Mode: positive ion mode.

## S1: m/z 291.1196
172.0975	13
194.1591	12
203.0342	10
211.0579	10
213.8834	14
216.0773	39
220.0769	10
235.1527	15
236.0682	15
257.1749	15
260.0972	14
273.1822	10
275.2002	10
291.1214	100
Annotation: Best ion formula, uncertain: C14H20NaO5+. A better scan would help confirm this. It comes off at 240 s.

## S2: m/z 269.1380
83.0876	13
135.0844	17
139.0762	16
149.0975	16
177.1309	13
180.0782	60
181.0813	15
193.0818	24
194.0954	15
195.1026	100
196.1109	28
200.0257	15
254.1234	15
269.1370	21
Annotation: Best ion formula, uncertain: C14H21O5+. A better scan would help confirm this. It comes off at 241 s.

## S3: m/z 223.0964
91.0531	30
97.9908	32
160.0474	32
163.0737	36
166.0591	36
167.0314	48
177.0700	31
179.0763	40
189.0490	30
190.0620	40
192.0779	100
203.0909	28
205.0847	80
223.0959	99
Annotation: Composition C12H15O4+; not identified further. It comes off at 241 s.

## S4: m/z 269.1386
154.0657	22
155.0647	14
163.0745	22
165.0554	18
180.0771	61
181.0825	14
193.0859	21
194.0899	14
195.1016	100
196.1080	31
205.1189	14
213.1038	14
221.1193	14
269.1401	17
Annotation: C14H21O5+; most likely C14H20O5 as [M+H]+. No structure assigned. It comes off at 243 s.
Peak formulas, by exact mass: 269.1401 C14H21O5+ (precursor) | 195.1016 C11H15O3+ (C3H6O2 lost) | 193.0859 C11H13O3+ (C3H8O2 lost) | 180.0771 C10H12O3+• | 165.0554 C9H9O3+ | 163.0745 C10H11O2+
Possible structures for C14H20O5 [M+H]+ (probability): ethyl 2-(3,4,5-trimethoxyphenyl)propanoate, CCOC(=O)C(C)c1cc(OC)c(OC)c(OC)c1, p=18% | methyl 3-(2,3,4-trimethoxyphenyl)butanoate, COC(=O)CC(C)c1ccc(OC)c(OC)c1OC, p=6% | not listed, p=76%

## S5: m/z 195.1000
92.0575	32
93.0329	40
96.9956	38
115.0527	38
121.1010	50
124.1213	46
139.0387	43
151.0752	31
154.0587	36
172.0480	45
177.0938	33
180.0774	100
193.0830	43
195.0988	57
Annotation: Best ion formula, uncertain: C9H16NaO3+. A better scan would help confirm this. It comes off at 243 s.

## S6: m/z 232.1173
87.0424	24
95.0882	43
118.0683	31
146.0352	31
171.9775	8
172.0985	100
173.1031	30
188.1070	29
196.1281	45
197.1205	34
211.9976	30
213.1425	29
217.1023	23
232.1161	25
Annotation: Best ion formula, uncertain: C10H18NO5+. This spectrum alone may not be enough to confirm it. Much of the strong signal is not assigned to this ion. It comes off at 245 s.

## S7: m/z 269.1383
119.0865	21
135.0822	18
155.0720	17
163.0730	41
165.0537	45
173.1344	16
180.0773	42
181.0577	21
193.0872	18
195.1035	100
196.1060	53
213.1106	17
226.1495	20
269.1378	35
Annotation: Best ion formula, uncertain: C14H21O5+. A better scan would help confirm this. Much of the strong signal is not assigned to this ion. It comes off at 246 s.

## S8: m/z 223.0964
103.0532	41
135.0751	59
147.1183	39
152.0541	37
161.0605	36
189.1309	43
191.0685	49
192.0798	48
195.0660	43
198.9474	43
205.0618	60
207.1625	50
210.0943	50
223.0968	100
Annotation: Best ion formula, uncertain: C12H15O4+. Much of the strong signal is not assigned to this ion. It comes off at 247 s.

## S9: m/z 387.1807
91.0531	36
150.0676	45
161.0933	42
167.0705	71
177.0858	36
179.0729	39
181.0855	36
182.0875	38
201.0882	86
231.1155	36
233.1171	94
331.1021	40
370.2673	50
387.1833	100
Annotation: C22H27O6+; most likely C22H26O6 as [M+H]+. No structure assigned. Much of the strong signal is not assigned to this ion. It comes off at 253 s.

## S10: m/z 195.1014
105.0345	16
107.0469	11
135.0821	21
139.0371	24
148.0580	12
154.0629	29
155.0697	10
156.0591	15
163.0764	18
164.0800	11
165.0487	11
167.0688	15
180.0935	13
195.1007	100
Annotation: Composition C11H15O3+; not identified further. It comes off at 260 s.

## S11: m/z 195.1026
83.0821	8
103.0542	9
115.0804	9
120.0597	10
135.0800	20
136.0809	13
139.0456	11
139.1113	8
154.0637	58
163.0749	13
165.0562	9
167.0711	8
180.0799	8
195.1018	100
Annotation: Composition C11H15O3+; not identified further. It comes off at 262 s.

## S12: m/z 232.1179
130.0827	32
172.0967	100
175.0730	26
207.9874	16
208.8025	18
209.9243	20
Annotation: Best ion formula, uncertain: C10H18NO5+. It comes off at 263 s.

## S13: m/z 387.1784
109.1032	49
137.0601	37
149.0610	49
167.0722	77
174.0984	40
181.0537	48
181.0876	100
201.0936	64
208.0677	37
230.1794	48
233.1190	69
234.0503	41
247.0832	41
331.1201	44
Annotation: Best ion formula, uncertain: C22H27O6+. A better scan would help confirm this. Much of the strong signal is not assigned to this ion. It comes off at 263 s.

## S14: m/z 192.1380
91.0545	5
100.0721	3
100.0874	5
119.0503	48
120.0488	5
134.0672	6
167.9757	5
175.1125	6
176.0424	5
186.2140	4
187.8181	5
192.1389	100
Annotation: Composition C12H18NO+; not identified further. It comes off at 264 s.

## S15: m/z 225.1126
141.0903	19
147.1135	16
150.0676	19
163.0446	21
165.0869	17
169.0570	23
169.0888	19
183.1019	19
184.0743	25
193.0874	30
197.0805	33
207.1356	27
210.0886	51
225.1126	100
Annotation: Neutral losses: C2H4 to 197.0805, C2H2O to 183.1019. It comes off at 265 s.

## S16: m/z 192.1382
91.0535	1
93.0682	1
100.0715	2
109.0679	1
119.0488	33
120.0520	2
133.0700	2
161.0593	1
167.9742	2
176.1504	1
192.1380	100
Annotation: Composition C12H18NO+; not identified further. A better scan would help confirm this. It comes off at 266 s.
Peak formulas, by exact mass: 192.1380 C12H18NO+ (precursor) | 119.0488 C8H7O+ (C4H11N lost) | 91.0535 C7H7+

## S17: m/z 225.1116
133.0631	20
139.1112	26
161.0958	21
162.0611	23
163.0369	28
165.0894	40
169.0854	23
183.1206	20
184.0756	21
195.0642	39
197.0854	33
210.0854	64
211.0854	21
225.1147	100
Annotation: Neutral losses: C2H4O2 to 165.0894, CH2O2 + H2O to 161.0958, C3H2O3 to 139.1112. It comes off at 268 s.

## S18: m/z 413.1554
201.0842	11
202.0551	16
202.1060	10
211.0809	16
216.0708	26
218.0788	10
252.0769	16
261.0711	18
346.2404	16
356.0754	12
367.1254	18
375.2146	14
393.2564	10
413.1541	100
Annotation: Best ion formula, uncertain: C21H26NaO7+. A better scan would help confirm this. It comes off at 268 s.

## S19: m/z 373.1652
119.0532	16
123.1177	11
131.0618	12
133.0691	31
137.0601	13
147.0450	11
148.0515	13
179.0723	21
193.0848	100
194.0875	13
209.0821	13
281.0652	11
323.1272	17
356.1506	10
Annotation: C21H25O6+; most likely C21H24O6 as [M+H]+. No structure assigned. It comes off at 270 s.
Peak formulas, by exact mass: 323.1272 C20H19O4+ (CH6O2 lost) | 209.0821 C11H13O4+ | 193.0848 C11H13O3+ | 148.0515 C9H8O2+• | 147.0450 C9H7O2+ | 137.0601 C8H9O2+ | 123.1177 C9H15+

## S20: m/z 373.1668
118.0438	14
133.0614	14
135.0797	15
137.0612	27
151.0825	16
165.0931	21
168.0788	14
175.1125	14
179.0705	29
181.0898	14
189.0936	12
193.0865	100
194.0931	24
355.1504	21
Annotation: C21H25O6+; most likely C21H24O6 as [M+H]+. No structure assigned. A better scan would help confirm this. It comes off at 271 s.
Peak formulas, by exact mass: 194.0931 C11H14O3+• | 193.0865 C11H13O3+ | 179.0705 C10H11O3+ | 175.1125 C12H15O+ | 168.0788 C9H12O3+• | 135.0797 C9H11O+
Possible structures for C21H24O6 [M+H]+ (probability): C=CCc1cc(OC)c(OC(C)C(O)c2ccc3c(c2)OCO3)c(OC)c1, p=13% | not listed, p=87%

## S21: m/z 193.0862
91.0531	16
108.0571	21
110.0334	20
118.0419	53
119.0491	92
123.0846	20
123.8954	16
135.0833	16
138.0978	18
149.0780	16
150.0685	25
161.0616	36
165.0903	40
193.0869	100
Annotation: C11H13O3+; most likely C11H12O3 as [M+H]+. No structure assigned. It comes off at 272 s.

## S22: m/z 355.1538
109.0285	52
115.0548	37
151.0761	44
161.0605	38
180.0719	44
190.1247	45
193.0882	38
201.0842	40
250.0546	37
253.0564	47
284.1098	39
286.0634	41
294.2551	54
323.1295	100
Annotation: Best ion formula, uncertain: C21H23O5+. This ion alone may not settle the call. Much of the strong signal is not assigned to this ion. It comes off at 272 s.

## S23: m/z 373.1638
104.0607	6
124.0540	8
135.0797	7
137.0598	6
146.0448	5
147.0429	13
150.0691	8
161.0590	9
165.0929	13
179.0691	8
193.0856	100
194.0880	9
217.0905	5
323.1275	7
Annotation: C21H25O6+; most likely C21H24O6 as [M+H]+. No structure assigned. It comes off at 274 s.
Peak formulas, by exact mass: 323.1275 C20H19O4+ (CH6O2 lost) | 193.0856 C11H13O3+ | 179.0691 C10H11O3+ | 161.0590 C10H9O2+ | 137.0598 C8H9O2+ | 135.0797 C9H11O+
Possible structures for C21H24O6 [M+H]+ (probability): C=CCc1cc(OC)c(OC(C)C(O)c2ccc3c(c2)OCO3)c(OC)c1, p=10% | not listed, p=90%

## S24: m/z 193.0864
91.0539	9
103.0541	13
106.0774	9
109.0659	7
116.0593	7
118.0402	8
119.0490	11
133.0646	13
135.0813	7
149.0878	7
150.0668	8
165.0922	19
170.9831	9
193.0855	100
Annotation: Composition C11H13O3+; not identified further. It comes off at 275 s.

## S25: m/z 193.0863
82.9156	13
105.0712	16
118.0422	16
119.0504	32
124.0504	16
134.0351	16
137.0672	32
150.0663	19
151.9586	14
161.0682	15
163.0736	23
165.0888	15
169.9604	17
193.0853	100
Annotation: Composition C11H13O3+; not identified further. A better scan would help confirm this. It comes off at 276 s.

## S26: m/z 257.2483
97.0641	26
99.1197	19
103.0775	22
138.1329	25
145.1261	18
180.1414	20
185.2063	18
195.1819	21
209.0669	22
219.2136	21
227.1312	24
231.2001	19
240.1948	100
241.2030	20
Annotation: Best ion formula, uncertain: C16H33O2+. A better scan would help confirm this. Much of the strong signal is not assigned to this ion. It comes off at 278 s.

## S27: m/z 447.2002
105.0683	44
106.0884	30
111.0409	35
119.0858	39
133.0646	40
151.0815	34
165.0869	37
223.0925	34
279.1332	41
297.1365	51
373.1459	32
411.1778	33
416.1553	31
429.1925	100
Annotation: Best ion formula, uncertain: C24H31O8+. A better scan would help confirm this. Much of the strong signal is not assigned to this ion. It comes off at 278 s.

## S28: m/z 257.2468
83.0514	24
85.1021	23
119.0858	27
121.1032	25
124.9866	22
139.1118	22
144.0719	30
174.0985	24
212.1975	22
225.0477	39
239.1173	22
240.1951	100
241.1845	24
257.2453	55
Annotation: Low-mass fragments fit 85.1021 C6H13+. It comes off at 279 s.

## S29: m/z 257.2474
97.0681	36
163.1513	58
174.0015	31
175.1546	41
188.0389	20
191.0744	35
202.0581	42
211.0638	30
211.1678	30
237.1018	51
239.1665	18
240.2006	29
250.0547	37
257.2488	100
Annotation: Best ion formula, uncertain: C16H33O2+. A better scan would help confirm this. Much of the strong signal is not assigned to this ion. It comes off at 281 s.

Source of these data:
Source: Homo sapiens
MS platform: maXis
Preparation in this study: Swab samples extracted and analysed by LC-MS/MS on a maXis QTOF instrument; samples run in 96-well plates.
Material: skin of right hand
Project: Amazon skin and environmental samples
